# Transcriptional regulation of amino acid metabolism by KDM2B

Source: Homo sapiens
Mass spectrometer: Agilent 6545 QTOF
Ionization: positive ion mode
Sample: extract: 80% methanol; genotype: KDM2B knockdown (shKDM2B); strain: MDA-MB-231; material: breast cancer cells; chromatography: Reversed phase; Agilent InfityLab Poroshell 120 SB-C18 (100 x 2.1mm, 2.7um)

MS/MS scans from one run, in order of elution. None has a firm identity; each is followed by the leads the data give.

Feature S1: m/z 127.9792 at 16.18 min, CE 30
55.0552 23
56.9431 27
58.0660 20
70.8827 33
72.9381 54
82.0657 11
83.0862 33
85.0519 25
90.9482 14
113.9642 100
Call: Likely inorganic or metal-containing ion. Estimated probability 0.80.

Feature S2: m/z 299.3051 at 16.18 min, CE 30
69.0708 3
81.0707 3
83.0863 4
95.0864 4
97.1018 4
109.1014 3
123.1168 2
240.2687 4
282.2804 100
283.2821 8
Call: [M+H]+ of C18H38N2O; a weak lead is N-(2-aminoethyl)hexadecanamide, CCCCCCCCCCCCCCCC(=O)NCCN or something close to it. Estimated probability 0.58.
Possible structures for C18H38N2O [M+H]+ (probability): N-(2-aminoethyl)hexadecanamide, CCCCCCCCCCCCCCCC(=O)NCCN, p=0.58; not listed, p=0.42

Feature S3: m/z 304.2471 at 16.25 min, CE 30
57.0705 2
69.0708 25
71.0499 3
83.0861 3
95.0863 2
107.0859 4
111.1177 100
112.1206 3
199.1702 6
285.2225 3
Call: Fragment formulas: 111.1177 C8H15+, 69.0708 C5H9+. Likely 2,2,4-Trimethyl-1,3-pentadienol diisobutyrate, CC(C)C(=O)OCC(C)(C)C(OC(=O)C(C)C)C(C)C (C16H30O4, [M+NH4]+). Estimated probability 0.85.
Possible structures for C16H30O4 [M+NH4]+ (probability): 2,2,4-Trimethyl-1,3-pentadienol diisobutyrate, CC(C)C(=O)OCC(C)(C)C(OC(=O)C(C)C)C(C)C, p=0.85; (3-butanoyloxy-2,2,4-trimethylpentyl) butanoate, CCCC(=O)OCC(C)(C)C(OC(=O)CCC)C(C)C, p=0.04; not listed, p=0.11

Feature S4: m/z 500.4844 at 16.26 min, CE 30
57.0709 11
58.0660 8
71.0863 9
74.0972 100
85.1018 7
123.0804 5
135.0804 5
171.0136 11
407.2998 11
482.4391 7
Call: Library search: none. Formula: undetermined. Low-mass fragments fit 74.0972 C4H12N+, 71.0863 C5H11+, 58.0660 C3H8N+.

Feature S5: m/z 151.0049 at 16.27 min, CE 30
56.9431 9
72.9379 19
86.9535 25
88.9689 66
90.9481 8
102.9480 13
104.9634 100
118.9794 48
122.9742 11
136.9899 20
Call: Likely inorganic or metal-containing ion. Estimated probability 0.80.

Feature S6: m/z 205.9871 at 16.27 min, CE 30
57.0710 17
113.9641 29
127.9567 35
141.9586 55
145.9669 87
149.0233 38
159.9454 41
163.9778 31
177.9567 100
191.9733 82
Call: Likely inorganic or metal-containing ion. Estimated probability 0.80.

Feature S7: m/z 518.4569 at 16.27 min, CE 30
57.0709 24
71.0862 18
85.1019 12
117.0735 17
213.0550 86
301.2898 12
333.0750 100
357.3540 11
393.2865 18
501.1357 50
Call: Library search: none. Formula: undetermined. Low-mass fragments fit 85.1019 C6H13+, 71.0862 C5H11+.

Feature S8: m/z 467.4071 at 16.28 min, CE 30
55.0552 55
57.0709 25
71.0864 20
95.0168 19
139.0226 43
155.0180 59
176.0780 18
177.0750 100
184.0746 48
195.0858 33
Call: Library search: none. Formula: undetermined. Low-mass fragments fit 71.0864 C5H11+.

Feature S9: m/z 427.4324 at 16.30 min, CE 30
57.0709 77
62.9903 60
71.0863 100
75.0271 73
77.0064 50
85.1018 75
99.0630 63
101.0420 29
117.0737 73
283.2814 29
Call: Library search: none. Formula: undetermined. Low-mass fragments fit 85.1018 C6H13+, 71.0863 C5H11+.

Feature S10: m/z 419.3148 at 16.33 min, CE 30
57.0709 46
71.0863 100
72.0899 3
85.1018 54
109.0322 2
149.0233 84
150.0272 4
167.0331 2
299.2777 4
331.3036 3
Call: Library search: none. Tentative formulas, best first: C26H43O4+, score 0.88. The first would be C26H42O4 as [M+H]+. If C26H43O4+: fragments: 149.0233 C8H5O3+, 85.1018 C6H13+, 71.0863 C5H11+, 57.0709 C4H9+.

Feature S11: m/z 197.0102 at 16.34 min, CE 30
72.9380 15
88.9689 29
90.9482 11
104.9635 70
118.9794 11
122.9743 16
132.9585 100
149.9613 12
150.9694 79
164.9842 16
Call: Likely inorganic or metal-containing ion. Estimated probability 0.80.

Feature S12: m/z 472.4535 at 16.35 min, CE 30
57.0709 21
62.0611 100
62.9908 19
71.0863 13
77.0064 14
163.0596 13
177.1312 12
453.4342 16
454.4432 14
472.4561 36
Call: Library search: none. Formula: undetermined. Low-mass fragments fit 71.0863 C5H11+.

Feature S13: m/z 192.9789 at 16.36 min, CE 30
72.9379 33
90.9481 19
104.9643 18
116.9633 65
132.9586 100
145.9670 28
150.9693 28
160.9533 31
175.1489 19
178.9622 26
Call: Likely inorganic or metal-containing ion. Estimated probability 0.80.

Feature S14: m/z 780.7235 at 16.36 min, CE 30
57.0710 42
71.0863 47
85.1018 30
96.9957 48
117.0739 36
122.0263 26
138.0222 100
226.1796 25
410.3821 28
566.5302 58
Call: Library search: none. Formula: undetermined. Low-mass fragments fit 85.1018 C6H13+, 71.0863 C5H11+.

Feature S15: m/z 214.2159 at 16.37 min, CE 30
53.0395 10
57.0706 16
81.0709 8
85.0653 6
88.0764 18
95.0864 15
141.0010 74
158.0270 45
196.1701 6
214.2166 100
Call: Ion formula probably C13H28NO+. The call may need more than this one scan.
